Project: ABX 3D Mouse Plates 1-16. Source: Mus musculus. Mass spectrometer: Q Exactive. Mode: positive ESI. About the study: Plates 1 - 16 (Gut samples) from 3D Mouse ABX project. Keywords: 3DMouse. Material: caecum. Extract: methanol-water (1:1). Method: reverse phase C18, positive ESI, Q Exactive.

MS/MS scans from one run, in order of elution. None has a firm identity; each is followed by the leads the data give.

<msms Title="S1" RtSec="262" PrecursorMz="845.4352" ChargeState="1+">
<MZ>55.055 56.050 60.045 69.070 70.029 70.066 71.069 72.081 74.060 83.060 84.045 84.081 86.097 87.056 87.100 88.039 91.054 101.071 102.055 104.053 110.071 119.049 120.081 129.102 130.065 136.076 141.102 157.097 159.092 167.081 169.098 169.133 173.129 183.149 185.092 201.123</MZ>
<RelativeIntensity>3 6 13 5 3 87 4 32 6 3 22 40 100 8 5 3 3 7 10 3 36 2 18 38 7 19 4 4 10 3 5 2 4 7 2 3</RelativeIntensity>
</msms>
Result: By mass alone: 159.092 C10H11N2+, 136.076 C8H10NO+, 130.065 C9H8N+, 120.081 C8H10N+, 110.071 C5H8N3+, 102.055 C4H8NO2+, 101.071 C4H9N2O+, 87.056 C3H7N2O+, 86.097 C5H12N+, 84.081 C5H10N+, 84.045 C4H6NO+, 74.060 C3H8NO+, 72.081 C4H10N+, 70.066 C4H8N+, 60.045 C2H6NO+, 56.050 C3H6N+. Commonly read as 136.076 (tyrosine immonium), 120.081 (phenylalanine immonium), 110.071 (histidine immonium), though other structures fit.

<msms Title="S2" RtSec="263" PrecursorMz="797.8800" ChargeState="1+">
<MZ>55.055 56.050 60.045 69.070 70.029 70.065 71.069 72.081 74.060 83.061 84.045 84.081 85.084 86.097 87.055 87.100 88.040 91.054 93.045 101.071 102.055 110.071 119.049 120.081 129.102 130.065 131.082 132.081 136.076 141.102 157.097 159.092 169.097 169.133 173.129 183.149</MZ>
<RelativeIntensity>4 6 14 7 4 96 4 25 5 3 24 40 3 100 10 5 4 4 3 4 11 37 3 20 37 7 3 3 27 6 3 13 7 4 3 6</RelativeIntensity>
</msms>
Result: By mass alone: 169.097 C8H13N2O2+, 159.092 C10H11N2+, 141.102 C7H13N2O+, 136.076 C8H10NO+, 130.065 C9H8N+, 120.081 C8H10N+, 110.071 C5H8N3+, 102.055 C4H8NO2+, 87.055 C3H7N2O+, 86.097 C5H12N+, 84.081 C5H10N+, 84.045 C4H6NO+, 72.081 C4H10N+, 70.065 C4H8N+, 69.070 C5H9+, 60.045 C2H6NO+, 56.050 C3H6N+. Commonly read as 136.076 (tyrosine immonium), 120.081 (phenylalanine immonium), 110.071 (histidine immonium), though other structures fit.

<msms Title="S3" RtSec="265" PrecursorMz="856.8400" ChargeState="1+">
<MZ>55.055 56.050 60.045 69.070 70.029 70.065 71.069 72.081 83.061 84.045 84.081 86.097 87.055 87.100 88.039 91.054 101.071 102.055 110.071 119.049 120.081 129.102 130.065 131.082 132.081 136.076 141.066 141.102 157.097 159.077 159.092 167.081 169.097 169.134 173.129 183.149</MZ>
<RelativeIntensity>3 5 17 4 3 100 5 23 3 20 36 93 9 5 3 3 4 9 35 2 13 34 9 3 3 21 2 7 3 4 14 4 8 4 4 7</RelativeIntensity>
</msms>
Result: By mass alone: 169.097 C8H13N2O2+, 159.092 C10H11N2+, 141.102 C7H13N2O+, 136.076 C8H10NO+, 130.065 C9H8N+, 120.081 C8H10N+, 110.071 C5H8N3+, 102.055 C4H8NO2+, 87.055 C3H7N2O+, 86.097 C5H12N+, 84.081 C5H10N+, 84.045 C4H6NO+, 72.081 C4H10N+, 70.065 C4H8N+, 60.045 C2H6NO+. Commonly read as 136.076 (tyrosine immonium), 110.071 (histidine immonium), 86.097 (leucine or isoleucine immonium), though other structures fit.

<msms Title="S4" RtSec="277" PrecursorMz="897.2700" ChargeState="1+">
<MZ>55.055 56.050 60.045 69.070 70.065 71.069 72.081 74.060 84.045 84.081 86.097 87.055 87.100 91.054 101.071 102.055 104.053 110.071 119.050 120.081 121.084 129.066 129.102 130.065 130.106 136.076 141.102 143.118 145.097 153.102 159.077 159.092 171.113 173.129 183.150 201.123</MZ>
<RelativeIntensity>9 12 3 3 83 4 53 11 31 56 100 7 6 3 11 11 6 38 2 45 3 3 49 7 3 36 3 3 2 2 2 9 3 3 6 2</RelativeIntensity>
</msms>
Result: By mass alone: 159.092 C10H11N2+, 136.076 C8H10NO+, 130.065 C9H8N+, 120.081 C8H10N+, 110.071 C5H8N3+, 102.055 C4H8NO2+, 101.071 C4H9N2O+, 87.055 C3H7N2O+, 86.097 C5H12N+, 84.081 C5H10N+, 84.045 C4H6NO+, 74.060 C3H8NO+, 72.081 C4H10N+, 70.065 C4H8N+, 56.050 C3H6N+, 55.055 C4H7+. Commonly read as 136.076 (tyrosine immonium), 120.081 (phenylalanine immonium), 110.071 (histidine immonium), though other structures fit.

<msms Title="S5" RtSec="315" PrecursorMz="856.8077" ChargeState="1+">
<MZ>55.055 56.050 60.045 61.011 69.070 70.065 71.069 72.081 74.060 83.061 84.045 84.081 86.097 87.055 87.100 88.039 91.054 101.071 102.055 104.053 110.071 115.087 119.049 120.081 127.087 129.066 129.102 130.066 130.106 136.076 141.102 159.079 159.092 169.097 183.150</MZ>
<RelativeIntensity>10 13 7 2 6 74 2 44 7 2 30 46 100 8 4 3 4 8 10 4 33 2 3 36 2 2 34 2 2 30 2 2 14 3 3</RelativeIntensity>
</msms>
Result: By mass alone: 159.092 C10H11N2+, 136.076 C8H10NO+, 120.081 C8H10N+, 110.071 C5H8N3+, 102.055 C4H8NO2+, 101.071 C4H9N2O+, 87.055 C3H7N2O+, 86.097 C5H12N+, 84.081 C5H10N+, 84.045 C4H6NO+, 74.060 C3H8NO+, 72.081 C4H10N+, 70.065 C4H8N+, 69.070 C5H9+, 60.045 C2H6NO+, 56.050 C3H6N+, 55.055 C4H7+. Commonly read as 136.076 (tyrosine immonium), 120.081 (phenylalanine immonium), 110.071 (histidine immonium), though other structures fit.

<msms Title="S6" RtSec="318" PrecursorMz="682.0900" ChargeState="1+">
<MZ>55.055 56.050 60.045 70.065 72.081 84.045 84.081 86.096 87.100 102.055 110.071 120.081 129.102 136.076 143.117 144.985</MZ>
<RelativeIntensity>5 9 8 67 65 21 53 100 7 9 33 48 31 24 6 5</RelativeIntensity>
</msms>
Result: By mass alone: 136.076 C8H10NO+, 120.081 C8H10N+, 110.071 C5H8N3+, 102.055 C4H8NO2+, 86.096 C5H12N+, 84.081 C5H10N+, 84.045 C4H6NO+, 72.081 C4H10N+, 70.065 C4H8N+, 60.045 C2H6NO+, 56.050 C3H6N+. Commonly read as 136.076 (tyrosine immonium), 120.081 (phenylalanine immonium), 110.071 (histidine immonium), though other structures fit.

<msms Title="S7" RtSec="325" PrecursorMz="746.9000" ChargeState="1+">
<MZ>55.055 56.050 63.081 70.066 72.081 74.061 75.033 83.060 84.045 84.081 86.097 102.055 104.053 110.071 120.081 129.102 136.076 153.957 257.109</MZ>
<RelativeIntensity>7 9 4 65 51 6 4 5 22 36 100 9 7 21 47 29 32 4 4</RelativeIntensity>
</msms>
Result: By mass alone: 136.076 C8H10NO+, 120.081 C8H10N+, 110.071 C5H8N3+, 102.055 C4H8NO2+, 86.097 C5H12N+, 84.081 C5H10N+, 84.045 C4H6NO+, 74.061 C3H8NO+, 72.081 C4H10N+, 70.066 C4H8N+, 56.050 C3H6N+, 55.055 C4H7+. Commonly read as 136.076 (tyrosine immonium), 120.081 (phenylalanine immonium), 110.071 (histidine immonium), though other structures fit.

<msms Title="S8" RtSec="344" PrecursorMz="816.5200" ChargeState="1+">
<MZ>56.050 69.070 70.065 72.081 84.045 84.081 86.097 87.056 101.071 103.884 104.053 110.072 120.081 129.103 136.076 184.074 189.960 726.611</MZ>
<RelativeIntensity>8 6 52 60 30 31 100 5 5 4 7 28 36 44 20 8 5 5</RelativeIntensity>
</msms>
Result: By mass alone: 136.076 C8H10NO+, 120.081 C8H10N+, 110.072 C5H8N3+, 87.056 C3H7N2O+, 86.097 C5H12N+, 84.081 C5H10N+, 84.045 C4H6NO+, 72.081 C4H10N+, 70.065 C4H8N+, 69.070 C5H9+, 56.050 C3H6N+. Commonly read as 136.076 (tyrosine immonium), 120.081 (phenylalanine immonium), 110.072 (histidine immonium), though other structures fit.

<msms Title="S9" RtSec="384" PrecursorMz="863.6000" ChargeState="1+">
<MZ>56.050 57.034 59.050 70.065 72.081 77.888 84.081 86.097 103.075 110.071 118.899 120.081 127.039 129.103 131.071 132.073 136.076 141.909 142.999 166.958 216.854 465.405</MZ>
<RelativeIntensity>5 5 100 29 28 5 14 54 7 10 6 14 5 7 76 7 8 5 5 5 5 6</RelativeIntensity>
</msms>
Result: By mass alone: 136.076 C8H10NO+, 131.071 C6H11O3+, 127.039 C6H7O3+, 120.081 C8H10N+, 110.071 C5H8N3+, 86.097 C5H12N+, 84.081 C5H10N+, 72.081 C4H10N+, 70.065 C4H8N+, 59.050 C3H7O+, 57.034 C3H5O+, 56.050 C3H6N+. Commonly read as 86.097 (leucine or isoleucine immonium), 70.065 (proline immonium), though other structures fit.

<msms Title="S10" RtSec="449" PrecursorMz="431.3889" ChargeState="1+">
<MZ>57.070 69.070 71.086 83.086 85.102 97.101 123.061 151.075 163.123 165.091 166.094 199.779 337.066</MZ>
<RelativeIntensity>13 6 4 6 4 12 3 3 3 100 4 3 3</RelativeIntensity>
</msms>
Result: Tentatively alpha-Tocopherol, Cc1c(C)c2c(c(C)c1O)CCC(C)(CCCC(C)CCCC(C)CCCC(C)C)O2 or a related isomer (C29H50O2, [M+H]+). Likely class: Prenol lipids. Confidence 0.63.
Peak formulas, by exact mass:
  m/z 57.070 C4H9+
  m/z 69.070 C5H9+
  m/z 83.086 C6H11+
  m/z 85.102 C6H13+
  m/z 97.101 C7H13+
  m/z 165.091 C10H13O2+
Possible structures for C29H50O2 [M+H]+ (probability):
  alpha-Tocopherol, Cc1c(C)c2c(c(C)c1O)CCC(C)(CCCC(C)CCCC(C)CCCC(C)C)O2 63%
  COc1cc2c(c(C)c1C)OC(C)(CCCC(C)CCCC(C)CCCC(C)C)CC2 3%
  not listed 34%
